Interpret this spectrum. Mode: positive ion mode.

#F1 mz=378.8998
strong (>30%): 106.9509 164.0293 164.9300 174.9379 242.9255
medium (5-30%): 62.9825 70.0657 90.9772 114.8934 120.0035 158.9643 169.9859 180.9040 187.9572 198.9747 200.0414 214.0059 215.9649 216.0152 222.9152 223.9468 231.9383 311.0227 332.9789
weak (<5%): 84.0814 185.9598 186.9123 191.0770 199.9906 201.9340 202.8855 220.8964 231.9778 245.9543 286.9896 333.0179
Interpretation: Reads as inorganic or metal-containing ion. Retention 0.3 min.

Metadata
Organism or sample type: Golden Syrian hamster
Mass spectrometer: Q Exactive Plus
Method: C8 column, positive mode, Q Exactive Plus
Material: gut
Health: infected with Leishmania donovani
Treatment: no antibiotics
Data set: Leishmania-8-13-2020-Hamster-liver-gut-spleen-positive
